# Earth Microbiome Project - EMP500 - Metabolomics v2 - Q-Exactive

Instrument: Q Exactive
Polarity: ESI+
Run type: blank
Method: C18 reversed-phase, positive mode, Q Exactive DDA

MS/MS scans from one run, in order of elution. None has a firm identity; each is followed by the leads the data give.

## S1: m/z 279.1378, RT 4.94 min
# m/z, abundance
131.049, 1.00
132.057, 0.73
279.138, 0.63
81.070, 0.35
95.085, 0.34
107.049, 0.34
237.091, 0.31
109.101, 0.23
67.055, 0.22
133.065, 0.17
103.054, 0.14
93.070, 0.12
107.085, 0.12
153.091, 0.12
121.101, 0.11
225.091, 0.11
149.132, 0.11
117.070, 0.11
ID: Best ion formula, uncertain: C19H19O2+. Estimated probability 0.68.
Annotated peaks: 67.055 C5H7+ | 81.070 C6H9+ | 93.070 C7H9+ | 95.085 C7H11+ | 103.054 C8H7+ | 107.049 C7H7O+ | 107.085 C8H11+ | 109.101 C8H13+ | 117.070 C9H9+ | 121.101 C9H13+ | 131.049 C9H7O+ | 132.057 C9H8O+• | 133.065 C9H9O+ | 153.091 C9H13O2+ | 225.091 C15H13O2+ (loss of C4H6) | 237.091 C16H13O2+ (loss of C3H6) | 279.138 C19H19O2+ (precursor)

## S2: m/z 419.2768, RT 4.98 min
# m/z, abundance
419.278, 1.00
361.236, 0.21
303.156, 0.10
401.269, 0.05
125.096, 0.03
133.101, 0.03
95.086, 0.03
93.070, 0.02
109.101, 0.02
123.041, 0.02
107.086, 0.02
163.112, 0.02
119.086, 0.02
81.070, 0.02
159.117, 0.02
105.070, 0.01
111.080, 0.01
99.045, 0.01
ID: Best ion formula, uncertain: C23H40NaO5+. Estimated probability 0.56.
Ranked candidates for C23H40O5 [M+Na]+: CC1CCC2C3(C)COC(C)(C)OC3CCC2(C)C12CCC(CO)(CCO)O2 0.22 | Pimilprost, CCCCC(C)CC(O)C=CC1C(O)CC2CC(CCOCC(=O)OC)CC21 0.11 | something else 0.67
Annotated peaks: 81.070 C6H9+ | 93.070 C7H9+ | 95.086 C7H11+ | 99.045 C5H7O2+ | 105.070 C8H9+ | 107.086 C8H11+ | 109.101 C8H13+ | 111.080 C7H11O+ | 119.086 C9H11+ | 123.041 C5H8NaO2+ | 125.096 C8H13O+ | 133.101 C10H13+ | 159.117 C12H15+ | 163.112 C11H15O+ | 303.156 C16H24NaO4+ | 361.236 C20H34NaO4+ (loss of C3H6O) | 419.278 C23H40NaO5+ (precursor)

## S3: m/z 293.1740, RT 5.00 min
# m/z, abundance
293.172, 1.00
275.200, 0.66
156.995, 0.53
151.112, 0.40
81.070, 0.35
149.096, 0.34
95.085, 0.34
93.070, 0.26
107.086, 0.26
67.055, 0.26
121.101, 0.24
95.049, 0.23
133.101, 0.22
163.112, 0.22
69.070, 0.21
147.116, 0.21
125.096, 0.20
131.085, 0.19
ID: Mass differences fit C6H10O4 to 147.116. By mass alone: 163.112 C11H15O+, 151.112 C10H15O+, 149.096 C10H13O+, 147.116 C11H15+, 133.101 C10H13+, 131.085 C10H11+, 125.096 C8H13O+, 121.101 C9H13+, 107.086 C8H11+, 95.085 C7H11+, 95.049 C6H7O+, 93.070 C7H9+, 81.070 C6H9+, 69.070 C5H9+, 67.055 C5H7+. No confident formula. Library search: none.

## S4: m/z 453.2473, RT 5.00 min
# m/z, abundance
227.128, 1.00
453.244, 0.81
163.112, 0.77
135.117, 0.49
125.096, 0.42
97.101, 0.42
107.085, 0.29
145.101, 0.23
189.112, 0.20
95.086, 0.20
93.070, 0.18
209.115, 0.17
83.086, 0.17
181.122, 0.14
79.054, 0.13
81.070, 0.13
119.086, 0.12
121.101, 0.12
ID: Possibly a dimer of the ion at 227.128. Tentative formulas, best first: C24H37O8+ (93% of fragment height). If C24H37O8+: peaks explained: 227.128 C12H19O4+, 189.112 C9H17O4+, 181.122 C11H17O2+, 163.112 C11H15O+, 145.101 C11H13+, 135.117 C10H15+, 125.096 C8H13O+, 121.101 C9H13+, 119.086 C9H11+, 107.085 C8H11+, 97.101 C7H13+, 95.086 C7H11+, 93.070 C7H9+, 83.086 C6H11+, 81.070 C6H9+, 79.054 C6H7+. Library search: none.

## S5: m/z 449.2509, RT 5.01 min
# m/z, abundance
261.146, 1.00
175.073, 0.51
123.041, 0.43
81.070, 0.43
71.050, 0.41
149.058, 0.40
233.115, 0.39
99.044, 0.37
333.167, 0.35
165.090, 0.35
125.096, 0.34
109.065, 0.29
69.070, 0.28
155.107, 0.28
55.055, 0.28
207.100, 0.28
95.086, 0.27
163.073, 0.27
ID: Best ion formula, uncertain: C23H38NaO7+. Estimated probability 0.55.
Annotated peaks: 55.055 C4H7+ | 69.070 C5H9+ | 71.050 C4H7O+ | 81.070 C6H9+ | 95.086 C7H11+ | 99.044 C5H7O2+ | 109.065 C7H9O+ | 123.041 C5H8NaO2+ | 125.096 C8H13O+ | 149.058 C7H10NaO2+ | 155.107 C9H15O2+ | 163.073 C8H12NaO2+ | 175.073 C9H12NaO2+ | 207.100 C10H16NaO3+ | 233.115 C12H18NaO3+ | 261.146 C14H22NaO3+ | 333.167 C17H26NaO5+

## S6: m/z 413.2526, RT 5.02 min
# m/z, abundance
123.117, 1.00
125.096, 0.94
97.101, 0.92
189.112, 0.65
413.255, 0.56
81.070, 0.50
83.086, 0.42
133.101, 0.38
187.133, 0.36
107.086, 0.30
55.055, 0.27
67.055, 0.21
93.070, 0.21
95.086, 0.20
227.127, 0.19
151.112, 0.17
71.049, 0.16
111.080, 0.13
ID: Best ion formula, uncertain: C22H37O7+. Estimated probability 0.56.
Annotated peaks: 55.055 C4H7+ | 67.055 C5H7+ | 71.049 C4H7O+ | 81.070 C6H9+ | 83.086 C6H11+ | 93.070 C7H9+ | 95.086 C7H11+ | 97.101 C7H13+ | 107.086 C8H11+ | 111.080 C7H11O+ | 123.117 C9H15+ | 125.096 C8H13O+ | 133.101 C10H13+ | 151.112 C10H15O+ | 187.133 C10H19O3+ | 189.112 C9H17O4+ | 227.127 C12H19O4+ | 413.255 C22H37O7+ (precursor)

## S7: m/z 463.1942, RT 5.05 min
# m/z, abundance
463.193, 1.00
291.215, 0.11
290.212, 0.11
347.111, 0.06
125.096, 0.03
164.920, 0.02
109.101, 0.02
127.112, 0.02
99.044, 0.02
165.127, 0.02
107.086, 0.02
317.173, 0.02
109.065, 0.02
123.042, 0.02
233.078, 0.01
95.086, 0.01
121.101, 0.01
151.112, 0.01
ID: By mass alone: 165.127 C11H17O+, 151.112 C10H15O+, 127.112 C8H15O+, 125.096 C8H13O+, 121.101 C9H13+, 109.101 C8H13+, 109.065 C7H9O+, 107.086 C8H11+, 99.044 C5H7O2+, 95.086 C7H11+. No confident formula. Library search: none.

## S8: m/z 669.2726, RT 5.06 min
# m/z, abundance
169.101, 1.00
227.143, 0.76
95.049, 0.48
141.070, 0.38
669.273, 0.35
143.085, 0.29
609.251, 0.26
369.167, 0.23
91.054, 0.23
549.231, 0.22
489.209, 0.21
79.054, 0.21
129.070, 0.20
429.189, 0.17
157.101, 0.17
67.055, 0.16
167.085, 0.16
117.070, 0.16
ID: C30H46NaO15+; most likely C30H46O15 as [M+Na]+. No structure assigned. Another ion of the same compound would help confirm this. Estimated probability 0.83.
Annotated peaks: 67.055 C5H7+ | 79.054 C6H7+ | 91.054 C7H7+ | 95.049 C6H7O+ | 117.070 C9H9+ | 129.070 C10H9+ | 141.070 C11H9+ | 143.085 C11H11+ | 157.101 C12H13+ | 167.085 C13H11+ | 169.101 C13H13+ | 227.143 C16H19O+ | 369.167 C20H26NaO5+ | 429.189 C22H30NaO7+ | 489.209 C24H34NaO9+ | 609.251 C28H42NaO13+ (loss of C2H4O2) | 669.273 C30H46NaO15+ (precursor)

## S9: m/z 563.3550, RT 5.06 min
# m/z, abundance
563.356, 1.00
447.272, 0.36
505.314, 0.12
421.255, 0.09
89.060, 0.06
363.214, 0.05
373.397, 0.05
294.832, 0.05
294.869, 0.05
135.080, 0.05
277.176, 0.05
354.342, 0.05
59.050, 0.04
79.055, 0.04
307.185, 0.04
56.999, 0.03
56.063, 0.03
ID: Best ion formula, uncertain: C30H52NaO8+. Estimated probability 0.77.
Annotated peaks: 59.050 C3H7O+ | 79.055 C6H7+ | 135.080 C9H11O+ | 277.176 C15H26NaO3+ | 363.214 C19H32NaO5+ | 421.255 C22H38NaO6+ | 447.272 C24H40NaO6+ | 563.356 C30H52NaO8+ (precursor)

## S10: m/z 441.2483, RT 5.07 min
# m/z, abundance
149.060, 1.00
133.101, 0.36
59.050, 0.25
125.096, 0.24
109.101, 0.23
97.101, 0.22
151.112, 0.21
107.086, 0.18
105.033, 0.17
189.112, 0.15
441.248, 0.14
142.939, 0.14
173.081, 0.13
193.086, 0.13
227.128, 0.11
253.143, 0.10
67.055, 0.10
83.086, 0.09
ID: Best ion formula, uncertain: C23H37O8+. May be an in-source fragment. Estimated probability 0.54.
Annotated peaks: 59.050 C3H7O+ | 67.055 C5H7+ | 83.086 C6H11+ | 97.101 C7H13+ | 105.033 C7H5O+ | 107.086 C8H11+ | 109.101 C8H13+ | 125.096 C8H13O+ | 133.101 C10H13+ | 149.060 C9H9O2+ | 151.112 C10H15O+ | 173.081 C8H13O4+ | 189.112 C9H17O4+ | 193.086 C11H13O3+ | 227.128 C12H19O4+ | 253.143 C14H21O4+ | 441.248 C23H37O8+ (precursor)

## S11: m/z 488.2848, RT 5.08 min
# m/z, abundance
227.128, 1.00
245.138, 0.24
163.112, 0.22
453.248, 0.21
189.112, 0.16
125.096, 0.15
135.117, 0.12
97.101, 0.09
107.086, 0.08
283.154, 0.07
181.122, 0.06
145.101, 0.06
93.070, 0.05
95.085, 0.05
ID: Best ion formula, uncertain: C24H42NO9+. Another ion of the same compound would help confirm this. Estimated probability 0.74.
Annotated peaks: 93.070 C7H9+ | 95.085 C7H11+ | 97.101 C7H13+ | 107.086 C8H11+ | 125.096 C8H13O+ | 135.117 C10H15+ | 145.101 C11H13+ | 163.112 C11H15O+ | 181.122 C11H17O2+ | 189.112 C9H17O4+ | 227.128 C12H19O4+ | 245.138 C12H21O5+ | 283.154 C15H23O5+ | 453.248 C24H37O8+ (loss of H2O + NH3)

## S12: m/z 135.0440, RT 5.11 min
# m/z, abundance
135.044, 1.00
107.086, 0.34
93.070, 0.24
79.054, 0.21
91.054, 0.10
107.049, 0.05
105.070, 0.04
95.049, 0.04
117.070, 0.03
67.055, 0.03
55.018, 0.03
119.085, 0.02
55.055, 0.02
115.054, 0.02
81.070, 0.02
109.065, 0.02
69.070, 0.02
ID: The ion is C8H7O2+.

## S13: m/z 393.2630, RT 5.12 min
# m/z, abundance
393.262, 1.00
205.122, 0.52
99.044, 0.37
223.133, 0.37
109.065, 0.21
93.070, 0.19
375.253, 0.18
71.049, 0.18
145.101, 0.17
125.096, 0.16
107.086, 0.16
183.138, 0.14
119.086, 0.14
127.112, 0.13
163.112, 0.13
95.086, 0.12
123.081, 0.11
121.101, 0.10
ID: The ion is C23H37O5+. This scan alone may not settle the call. Estimated probability 0.96.
Annotated peaks: 71.049 C4H7O+ | 93.070 C7H9+ | 95.086 C7H11+ | 99.044 C5H7O2+ | 107.086 C8H11+ | 109.065 C7H9O+ | 119.086 C9H11+ | 121.101 C9H13+ | 123.081 C8H11O+ | 125.096 C8H13O+ | 127.112 C8H15O+ | 145.101 C11H13+ | 163.112 C11H15O+ | 183.138 C11H19O2+ | 205.122 C13H17O2+ | 223.133 C13H19O3+ | 375.253 C23H35O4+ (loss of H2O) | 393.262 C23H37O5+ (precursor)

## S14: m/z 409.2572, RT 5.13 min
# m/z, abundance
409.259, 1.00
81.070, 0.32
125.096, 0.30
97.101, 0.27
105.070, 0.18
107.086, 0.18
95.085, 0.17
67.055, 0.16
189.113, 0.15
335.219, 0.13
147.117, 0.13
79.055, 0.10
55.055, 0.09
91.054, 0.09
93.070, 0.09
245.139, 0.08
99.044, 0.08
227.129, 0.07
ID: By mass alone: 147.117 C11H15+, 125.096 C8H13O+, 107.086 C8H11+, 105.070 C8H9+, 99.044 C5H7O2+, 97.101 C7H13+, 95.085 C7H11+, 93.070 C7H9+, 91.054 C7H7+, 81.070 C6H9+, 79.055 C6H7+, 67.055 C5H7+. Tentative formulas, best first: C23H37O6+ (78% of fragment height). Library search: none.

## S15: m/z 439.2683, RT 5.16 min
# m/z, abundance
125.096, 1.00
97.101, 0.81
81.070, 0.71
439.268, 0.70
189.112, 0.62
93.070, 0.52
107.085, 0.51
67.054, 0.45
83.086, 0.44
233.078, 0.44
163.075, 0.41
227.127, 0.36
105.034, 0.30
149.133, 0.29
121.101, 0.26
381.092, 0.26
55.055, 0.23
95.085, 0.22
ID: Best ion formula, uncertain: C24H39O7+. Estimated probability 0.74.
Annotated peaks: 55.055 C4H7+ | 67.054 C5H7+ | 81.070 C6H9+ | 83.086 C6H11+ | 93.070 C7H9+ | 95.085 C7H11+ | 97.101 C7H13+ | 105.034 C7H5O+ | 107.085 C8H11+ | 121.101 C9H13+ | 125.096 C8H13O+ | 149.133 C11H17+ | 163.075 C10H11O2+ | 189.112 C9H17O4+ | 227.127 C12H19O4+ | 439.268 C24H39O7+ (precursor)

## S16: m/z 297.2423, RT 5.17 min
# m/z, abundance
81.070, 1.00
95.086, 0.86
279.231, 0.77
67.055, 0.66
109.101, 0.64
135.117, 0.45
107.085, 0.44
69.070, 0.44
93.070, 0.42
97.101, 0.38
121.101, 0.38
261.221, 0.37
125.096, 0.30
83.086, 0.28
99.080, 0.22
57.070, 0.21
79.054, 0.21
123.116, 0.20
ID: Tentatively the lipid FA 18:1;O2 (C18H34O4, [M+H-H2O]+). Estimated probability 0.54.
Annotated peaks: 57.070 C4H9+ | 67.055 C5H7+ | 69.070 C5H9+ | 79.054 C6H7+ | 81.070 C6H9+ | 83.086 C6H11+ | 93.070 C7H9+ | 95.086 C7H11+ | 97.101 C7H13+ | 99.080 C6H11O+ | 107.085 C8H11+ | 109.101 C8H13+ | 121.101 C9H13+ | 123.116 C9H15+ | 125.096 C8H13O+ | 135.117 C10H15+ | 261.221 C18H29O+ (loss of 2 H2O) | 279.231 C18H31O2+ (loss of H2O)

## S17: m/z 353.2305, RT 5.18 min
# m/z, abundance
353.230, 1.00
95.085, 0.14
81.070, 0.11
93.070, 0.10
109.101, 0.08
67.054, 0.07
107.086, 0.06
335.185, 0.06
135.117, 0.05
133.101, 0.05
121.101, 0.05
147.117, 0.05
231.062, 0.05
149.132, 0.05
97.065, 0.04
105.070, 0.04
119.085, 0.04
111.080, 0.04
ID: Best ion formula, uncertain: C18H34NaO5+. This scan alone may not settle the call. Estimated probability 0.85.
Annotated peaks: 67.054 C5H7+ | 81.070 C6H9+ | 93.070 C7H9+ | 95.085 C7H11+ | 97.065 C6H9O+ | 105.070 C8H9+ | 107.086 C8H11+ | 109.101 C8H13+ | 111.080 C7H11O+ | 119.085 C9H11+ | 121.101 C9H13+ | 133.101 C10H13+ | 135.117 C10H15+ | 147.117 C11H15+ | 149.132 C11H17+ | 353.230 C18H34NaO5+ (precursor)

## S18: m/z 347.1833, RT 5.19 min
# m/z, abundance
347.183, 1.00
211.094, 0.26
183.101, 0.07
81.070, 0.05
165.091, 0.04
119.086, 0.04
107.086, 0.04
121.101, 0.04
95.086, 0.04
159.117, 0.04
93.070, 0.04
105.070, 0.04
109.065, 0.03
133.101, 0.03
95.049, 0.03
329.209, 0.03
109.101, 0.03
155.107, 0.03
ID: Best ion formula, uncertain: C18H28NaO5+. Another ion of the same compound would help confirm this. Estimated probability 0.54.
Annotated peaks: 81.070 C6H9+ | 93.070 C7H9+ | 95.049 C6H7O+ | 95.086 C7H11+ | 105.070 C8H9+ | 107.086 C8H11+ | 109.065 C7H9O+ | 109.101 C8H13+ | 119.086 C9H11+ | 121.101 C9H13+ | 133.101 C10H13+ | 155.107 C9H15O2+ | 159.117 C12H15+ | 165.091 C10H13O2+ | 183.101 C10H15O3+ | 211.094 C9H16NaO4+ | 347.183 C18H28NaO5+ (precursor)

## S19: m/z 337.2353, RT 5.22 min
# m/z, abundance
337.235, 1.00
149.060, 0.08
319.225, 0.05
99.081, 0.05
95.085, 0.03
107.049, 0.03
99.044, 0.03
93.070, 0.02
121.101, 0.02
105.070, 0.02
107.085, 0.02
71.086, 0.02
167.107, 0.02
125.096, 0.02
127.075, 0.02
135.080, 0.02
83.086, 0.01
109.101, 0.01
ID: C18H34NaO4+; most likely C18H34O4 as [M+Na]+. No structure assigned. Estimated probability 0.78.
Annotated peaks: 71.086 C5H11+ | 83.086 C6H11+ | 93.070 C7H9+ | 95.085 C7H11+ | 99.044 C5H7O2+ | 99.081 C6H11O+ | 105.070 C8H9+ | 107.049 C7H7O+ | 107.085 C8H11+ | 109.101 C8H13+ | 121.101 C9H13+ | 125.096 C8H13O+ | 127.075 C7H11O2+ | 135.080 C9H11O+ | 167.107 C10H15O2+ | 319.225 C18H32NaO3+ (loss of H2O) | 337.235 C18H34NaO4+ (precursor)

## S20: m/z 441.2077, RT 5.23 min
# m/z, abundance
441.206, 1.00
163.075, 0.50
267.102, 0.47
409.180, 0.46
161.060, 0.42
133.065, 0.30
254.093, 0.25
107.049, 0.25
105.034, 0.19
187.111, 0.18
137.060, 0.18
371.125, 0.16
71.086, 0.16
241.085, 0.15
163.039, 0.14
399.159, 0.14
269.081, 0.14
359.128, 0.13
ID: Probably not a sample metabolite as such: calcium adduct ion, CaC17H39NO7S+. Estimated probability 0.51.

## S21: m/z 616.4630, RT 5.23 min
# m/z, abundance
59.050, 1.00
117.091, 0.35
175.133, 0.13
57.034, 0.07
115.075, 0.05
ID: [M+NH4]+ of C30H62O11, probably PPG (10), CC(O)COC(C)COC(C)COC(C)COC(C)COC(C)COC(C)COC(C)COC(C)COC(C)CO. Estimated probability 0.81.
Ranked candidates for C30H62O11 [M+NH4]+: PPG (10), CC(O)COC(C)COC(C)COC(C)COC(C)COC(C)COC(C)COC(C)COC(C)COC(C)CO 0.81 | CC(O)COC(C)COC(C)COC(C)COC(C)COCC(C)OCC(C)OCC(C)OCC(C)OCC(C)O 0.06 | something else 0.13
Annotated peaks: 57.034 C3H5O+ | 59.050 C3H7O+ | 115.075 C6H11O2+ | 117.091 C6H13O2+ | 175.133 C9H19O3+

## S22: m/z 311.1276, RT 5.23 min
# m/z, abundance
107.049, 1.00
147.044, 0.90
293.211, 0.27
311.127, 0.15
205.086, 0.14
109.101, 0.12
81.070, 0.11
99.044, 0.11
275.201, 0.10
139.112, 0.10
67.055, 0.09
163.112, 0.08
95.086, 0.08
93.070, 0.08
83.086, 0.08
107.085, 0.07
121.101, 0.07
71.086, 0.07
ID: C19H19O4+; most likely C19H18O4 as [M+H]+. No structure assigned. Estimated probability 0.80.
Ranked candidates for C19H18O4 [M+H]+: 5-hydroxy-1,7-bis(4-hydroxyphenyl)hepta-4,6-dien-3-one, O=C(C=C(O)C=Cc1ccc(O)cc1)CCc1ccc(O)cc1 0.42 | something else 0.58
Annotated peaks: 67.055 C5H7+ | 71.086 C5H11+ | 81.070 C6H9+ | 83.086 C6H11+ | 93.070 C7H9+ | 95.086 C7H11+ | 99.044 C5H7O2+ | 107.049 C7H7O+ | 107.085 C8H11+ | 109.101 C8H13+ | 121.101 C9H13+ | 147.044 C9H7O2+ | 163.112 C11H15O+ | 205.086 C12H13O3+ | 311.127 C19H19O4+ (precursor)

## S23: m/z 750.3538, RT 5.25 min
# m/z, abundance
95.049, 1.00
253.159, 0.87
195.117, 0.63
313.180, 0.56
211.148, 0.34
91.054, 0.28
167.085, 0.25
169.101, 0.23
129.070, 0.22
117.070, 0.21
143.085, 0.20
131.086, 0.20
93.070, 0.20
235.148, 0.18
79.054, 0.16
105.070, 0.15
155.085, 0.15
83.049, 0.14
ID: C34H56NO17+; most likely C34H52O17 as [M+NH4]+. No structure assigned. Estimated probability 0.75.
Annotated peaks: 79.054 C6H7+ | 83.049 C5H7O+ | 91.054 C7H7+ | 93.070 C7H9+ | 95.049 C6H7O+ | 105.070 C8H9+ | 117.070 C9H9+ | 129.070 C10H9+ | 131.086 C10H11+ | 143.085 C11H11+ | 155.085 C12H11+ | 167.085 C13H11+ | 169.101 C13H13+ | 195.117 C15H15+ | 211.148 C16H19+ | 235.148 C18H19+ | 253.159 C18H21O+ | 313.180 C20H25O3+

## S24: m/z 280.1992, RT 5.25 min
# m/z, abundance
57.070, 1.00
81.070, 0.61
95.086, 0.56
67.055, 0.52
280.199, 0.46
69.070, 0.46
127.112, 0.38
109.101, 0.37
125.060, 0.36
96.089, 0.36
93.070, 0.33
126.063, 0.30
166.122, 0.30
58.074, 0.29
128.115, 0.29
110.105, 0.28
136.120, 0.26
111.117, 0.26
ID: By mass alone: 127.112 C8H15O+, 111.117 C8H15+, 109.101 C8H13+, 95.086 C7H11+, 81.070 C6H9+, 69.070 C5H9+, 67.055 C5H7+, 57.070 C4H9+. No confident formula. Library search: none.

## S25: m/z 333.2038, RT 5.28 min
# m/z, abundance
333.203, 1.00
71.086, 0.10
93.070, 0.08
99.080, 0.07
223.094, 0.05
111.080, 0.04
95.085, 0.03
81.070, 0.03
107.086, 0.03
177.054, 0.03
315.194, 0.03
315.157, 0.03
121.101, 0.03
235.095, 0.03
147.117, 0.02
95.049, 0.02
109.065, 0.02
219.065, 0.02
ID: Best ion formula, uncertain: C18H30NaO4+. Estimated probability 0.77.
Annotated peaks: 71.086 C5H11+ | 81.070 C6H9+ | 93.070 C7H9+ | 95.049 C6H7O+ | 95.085 C7H11+ | 99.080 C6H11O+ | 107.086 C8H11+ | 109.065 C7H9O+ | 111.080 C7H11O+ | 121.101 C9H13+ | 147.117 C11H15+ | 223.094 C10H16NaO4+ | 235.095 C11H16NaO4+ (loss of C7H14) | 333.203 C18H30NaO4+ (precursor)
